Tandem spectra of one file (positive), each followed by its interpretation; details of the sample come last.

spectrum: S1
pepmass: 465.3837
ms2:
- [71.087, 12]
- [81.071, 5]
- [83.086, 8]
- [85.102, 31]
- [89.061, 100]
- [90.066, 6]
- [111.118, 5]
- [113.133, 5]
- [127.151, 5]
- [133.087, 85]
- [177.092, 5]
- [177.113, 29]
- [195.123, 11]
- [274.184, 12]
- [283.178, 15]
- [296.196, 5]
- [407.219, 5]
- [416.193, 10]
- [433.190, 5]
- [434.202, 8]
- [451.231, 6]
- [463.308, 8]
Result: Small ions: 89.061 C4H9O2+, 85.102 C6H13+, 83.086 C6H11+. No confident formula. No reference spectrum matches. RT 438 s.

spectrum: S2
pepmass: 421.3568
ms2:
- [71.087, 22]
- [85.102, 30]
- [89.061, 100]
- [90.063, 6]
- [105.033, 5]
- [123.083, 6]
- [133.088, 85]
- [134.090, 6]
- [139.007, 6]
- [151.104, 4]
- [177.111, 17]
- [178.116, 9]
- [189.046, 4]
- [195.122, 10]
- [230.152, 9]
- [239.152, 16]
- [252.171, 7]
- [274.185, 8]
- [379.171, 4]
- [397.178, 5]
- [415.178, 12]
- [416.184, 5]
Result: Small ions: 89.061 C4H9O2+, 85.102 C6H13+. No confident formula. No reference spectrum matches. RT 438 s.

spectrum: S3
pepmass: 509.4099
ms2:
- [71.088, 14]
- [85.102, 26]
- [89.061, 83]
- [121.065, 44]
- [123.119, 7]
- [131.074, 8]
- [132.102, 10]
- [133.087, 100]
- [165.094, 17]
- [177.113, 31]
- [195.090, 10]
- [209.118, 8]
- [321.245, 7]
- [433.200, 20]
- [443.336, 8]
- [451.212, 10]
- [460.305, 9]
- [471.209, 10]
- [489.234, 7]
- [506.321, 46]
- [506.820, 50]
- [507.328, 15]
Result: Small ions: 133.087 C6H13O3+, 121.065 C8H9O+, 89.061 C4H9O2+. No confident formula. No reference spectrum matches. RT 440 s.

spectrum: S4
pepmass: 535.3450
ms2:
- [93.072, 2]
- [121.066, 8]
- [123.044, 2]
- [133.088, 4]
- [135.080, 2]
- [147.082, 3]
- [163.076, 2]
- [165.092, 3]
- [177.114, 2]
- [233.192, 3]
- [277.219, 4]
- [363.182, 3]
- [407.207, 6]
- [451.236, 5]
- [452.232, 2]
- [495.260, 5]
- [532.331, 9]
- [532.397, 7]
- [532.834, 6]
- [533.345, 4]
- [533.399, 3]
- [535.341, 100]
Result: Small ions: 165.092 C10H13O2+. No confident formula. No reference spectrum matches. RT 455 s.

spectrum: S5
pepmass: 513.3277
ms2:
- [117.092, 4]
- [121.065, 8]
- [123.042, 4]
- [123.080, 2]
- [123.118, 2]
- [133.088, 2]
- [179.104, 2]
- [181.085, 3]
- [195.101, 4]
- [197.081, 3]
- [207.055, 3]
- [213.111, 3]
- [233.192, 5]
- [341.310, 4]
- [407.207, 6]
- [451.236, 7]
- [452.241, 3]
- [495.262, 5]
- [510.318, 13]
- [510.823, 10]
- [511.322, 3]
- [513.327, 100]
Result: Small ions: 123.118 C9H15+, 117.092 C6H13O2+. No confident formula. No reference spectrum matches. RT 459 s.

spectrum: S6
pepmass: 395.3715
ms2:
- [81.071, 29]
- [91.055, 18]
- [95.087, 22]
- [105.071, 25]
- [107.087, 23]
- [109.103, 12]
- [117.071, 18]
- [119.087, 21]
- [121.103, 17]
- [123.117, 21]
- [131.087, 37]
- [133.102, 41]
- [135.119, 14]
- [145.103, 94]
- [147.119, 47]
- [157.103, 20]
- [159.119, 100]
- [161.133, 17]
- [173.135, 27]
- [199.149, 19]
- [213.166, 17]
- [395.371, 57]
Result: Small ions: 133.102 C10H13+, 123.117 C9H15+, 95.087 C7H11+. No confident formula. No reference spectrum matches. RT 461 s.

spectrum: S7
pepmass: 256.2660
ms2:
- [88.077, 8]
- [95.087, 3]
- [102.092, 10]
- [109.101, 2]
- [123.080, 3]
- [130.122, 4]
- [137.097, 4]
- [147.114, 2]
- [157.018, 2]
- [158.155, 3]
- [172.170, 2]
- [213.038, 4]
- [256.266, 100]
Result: Small ions: 158.155 C9H20NO+, 102.092 C5H12NO+, 88.077 C4H10NO+. No confident formula. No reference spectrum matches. RT 464 s.

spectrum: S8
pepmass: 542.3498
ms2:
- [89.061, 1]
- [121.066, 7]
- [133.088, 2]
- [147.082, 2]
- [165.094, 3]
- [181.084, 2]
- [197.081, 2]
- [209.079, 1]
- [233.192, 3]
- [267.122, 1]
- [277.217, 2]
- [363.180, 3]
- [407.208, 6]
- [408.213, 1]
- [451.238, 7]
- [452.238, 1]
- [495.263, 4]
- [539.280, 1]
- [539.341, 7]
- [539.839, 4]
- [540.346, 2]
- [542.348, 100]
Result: Small ions: 121.066 C8H9O+. No confident formula. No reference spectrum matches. RT 469 s.

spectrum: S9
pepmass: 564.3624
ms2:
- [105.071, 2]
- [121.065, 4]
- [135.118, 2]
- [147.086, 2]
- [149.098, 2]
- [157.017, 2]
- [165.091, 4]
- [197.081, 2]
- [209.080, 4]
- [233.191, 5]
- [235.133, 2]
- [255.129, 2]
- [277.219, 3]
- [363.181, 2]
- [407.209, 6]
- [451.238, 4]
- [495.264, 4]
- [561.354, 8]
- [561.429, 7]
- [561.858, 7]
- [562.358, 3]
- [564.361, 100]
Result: Small ions: 135.118 C10H15+, 105.071 C8H9+. No confident formula. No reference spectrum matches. RT 469 s.

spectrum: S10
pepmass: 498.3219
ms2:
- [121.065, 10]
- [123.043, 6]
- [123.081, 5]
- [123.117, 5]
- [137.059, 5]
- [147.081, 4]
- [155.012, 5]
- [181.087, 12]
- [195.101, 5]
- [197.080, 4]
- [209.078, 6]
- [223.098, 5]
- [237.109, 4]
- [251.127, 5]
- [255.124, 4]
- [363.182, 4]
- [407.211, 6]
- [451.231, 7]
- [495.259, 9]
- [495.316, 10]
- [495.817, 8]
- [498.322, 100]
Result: Small ions: 123.117 C9H15+, 123.081 C8H11O+, 121.065 C8H9O+. No confident formula. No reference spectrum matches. RT 476 s.

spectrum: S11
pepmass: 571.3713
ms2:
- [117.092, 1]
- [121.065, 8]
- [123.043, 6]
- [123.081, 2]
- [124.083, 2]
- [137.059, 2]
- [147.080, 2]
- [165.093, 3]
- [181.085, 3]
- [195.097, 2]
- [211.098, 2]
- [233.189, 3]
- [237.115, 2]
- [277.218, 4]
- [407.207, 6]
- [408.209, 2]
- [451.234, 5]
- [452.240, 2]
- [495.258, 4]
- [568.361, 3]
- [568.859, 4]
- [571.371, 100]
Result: Small ions: 123.081 C8H11O+, 117.092 C6H13O2+. No confident formula. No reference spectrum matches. RT 480 s.

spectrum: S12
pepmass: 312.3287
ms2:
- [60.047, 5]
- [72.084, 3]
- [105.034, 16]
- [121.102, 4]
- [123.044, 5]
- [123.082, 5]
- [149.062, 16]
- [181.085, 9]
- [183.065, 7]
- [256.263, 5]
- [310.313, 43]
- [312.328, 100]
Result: Tentative composition C20H42NO+. RT 537 s.

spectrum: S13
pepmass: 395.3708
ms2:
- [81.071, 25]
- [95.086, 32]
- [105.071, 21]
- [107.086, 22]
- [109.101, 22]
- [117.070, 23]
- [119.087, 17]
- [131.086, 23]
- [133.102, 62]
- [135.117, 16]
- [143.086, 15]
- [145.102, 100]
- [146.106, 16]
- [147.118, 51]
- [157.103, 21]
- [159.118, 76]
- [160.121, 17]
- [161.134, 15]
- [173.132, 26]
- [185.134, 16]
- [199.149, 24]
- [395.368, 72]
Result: C29H47+; most likely C29H50O2 as [M+H-2H2O]+. No structure assigned. Class: Steroids and steroid derivatives. RT 549 s.

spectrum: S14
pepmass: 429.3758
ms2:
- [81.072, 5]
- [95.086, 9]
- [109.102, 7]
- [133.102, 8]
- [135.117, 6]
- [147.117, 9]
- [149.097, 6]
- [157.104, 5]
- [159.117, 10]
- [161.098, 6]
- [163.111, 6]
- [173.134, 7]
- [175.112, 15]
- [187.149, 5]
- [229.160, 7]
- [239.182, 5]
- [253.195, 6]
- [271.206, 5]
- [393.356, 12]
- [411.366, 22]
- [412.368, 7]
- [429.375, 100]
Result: Precursor loses H2O to 411.366, 2 H2O to 393.356. Composition C29H49O2+; not identified further. Class: Steroids and steroid derivatives. RT 559 s.

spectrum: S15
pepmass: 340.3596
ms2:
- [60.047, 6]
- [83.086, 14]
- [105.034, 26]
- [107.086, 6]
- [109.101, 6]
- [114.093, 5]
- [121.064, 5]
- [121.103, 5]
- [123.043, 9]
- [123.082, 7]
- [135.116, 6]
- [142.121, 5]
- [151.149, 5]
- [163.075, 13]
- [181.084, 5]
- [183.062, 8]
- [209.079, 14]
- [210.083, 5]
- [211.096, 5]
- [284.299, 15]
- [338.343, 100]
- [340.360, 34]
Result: Precursor loses C4H8 to 284.299. Tentative composition C22H46NO+. A better scan would help confirm this. RT 566 s.

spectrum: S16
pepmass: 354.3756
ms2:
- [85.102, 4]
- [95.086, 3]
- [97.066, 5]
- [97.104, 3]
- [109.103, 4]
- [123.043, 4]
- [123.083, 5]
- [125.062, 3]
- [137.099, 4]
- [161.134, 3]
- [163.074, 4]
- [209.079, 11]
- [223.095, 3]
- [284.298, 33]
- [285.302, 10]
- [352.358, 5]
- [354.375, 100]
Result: Composition C23H48NO+; not identified further. A better scan would help confirm this. RT 567 s.

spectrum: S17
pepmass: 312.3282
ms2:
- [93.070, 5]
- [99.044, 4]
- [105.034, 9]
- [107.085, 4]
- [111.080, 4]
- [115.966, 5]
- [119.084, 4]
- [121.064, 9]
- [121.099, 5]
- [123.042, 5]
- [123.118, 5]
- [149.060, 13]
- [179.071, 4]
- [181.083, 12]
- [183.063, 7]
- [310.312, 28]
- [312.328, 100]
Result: Tentative composition C20H42NO+. RT 567 s.

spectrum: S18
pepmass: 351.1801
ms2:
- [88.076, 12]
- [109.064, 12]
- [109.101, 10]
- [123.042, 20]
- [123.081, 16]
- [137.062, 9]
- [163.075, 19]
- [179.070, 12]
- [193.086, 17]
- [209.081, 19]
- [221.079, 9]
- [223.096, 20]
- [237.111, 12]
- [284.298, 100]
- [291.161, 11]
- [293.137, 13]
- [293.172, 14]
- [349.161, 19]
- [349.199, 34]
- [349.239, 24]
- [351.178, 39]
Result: Precursor loses C2H4O2 to 291.161. Tentative composition C17H28NaO6+. This spectrum alone may not be enough to confirm it. RT 574 s.

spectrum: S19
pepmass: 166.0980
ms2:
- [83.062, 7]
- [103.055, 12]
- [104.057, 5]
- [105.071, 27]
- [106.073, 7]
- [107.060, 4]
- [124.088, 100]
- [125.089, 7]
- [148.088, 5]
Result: Precursor loses C2H2O to 124.088. Tentative composition C8H12N3O+. RT 593 s.

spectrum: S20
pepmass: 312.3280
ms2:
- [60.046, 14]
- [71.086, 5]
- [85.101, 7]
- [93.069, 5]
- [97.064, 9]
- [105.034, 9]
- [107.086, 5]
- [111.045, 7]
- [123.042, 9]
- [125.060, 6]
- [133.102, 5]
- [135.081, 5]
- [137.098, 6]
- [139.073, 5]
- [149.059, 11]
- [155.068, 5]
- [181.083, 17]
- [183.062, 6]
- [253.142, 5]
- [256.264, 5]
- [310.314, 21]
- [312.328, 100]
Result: Tentative composition C20H42NO+. A better scan would help confirm this. RT 597 s.

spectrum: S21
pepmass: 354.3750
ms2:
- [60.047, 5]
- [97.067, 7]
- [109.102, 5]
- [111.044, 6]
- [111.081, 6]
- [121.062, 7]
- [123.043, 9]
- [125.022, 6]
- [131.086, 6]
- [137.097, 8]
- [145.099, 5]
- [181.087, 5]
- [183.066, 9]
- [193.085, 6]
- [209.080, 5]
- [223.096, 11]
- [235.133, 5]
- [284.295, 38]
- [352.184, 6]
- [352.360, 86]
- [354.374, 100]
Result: Tentative composition C23H48NO+. RT 600 s.

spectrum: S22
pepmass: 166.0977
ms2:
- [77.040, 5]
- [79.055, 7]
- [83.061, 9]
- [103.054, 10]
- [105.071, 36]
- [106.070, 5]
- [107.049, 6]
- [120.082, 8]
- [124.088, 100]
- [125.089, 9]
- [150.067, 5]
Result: Precursor loses C2H2O to 124.088. Tentative composition C8H12N3O+. RT 626 s.

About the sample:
Organism or sample type: Homo sapiens
Acquired on: maXis
Clinical group: preterm infant
Material: infant stool
Method: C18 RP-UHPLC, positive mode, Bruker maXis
Dataset: CMI - IPH - The Association Between Milk Feedings in the Preterm Population
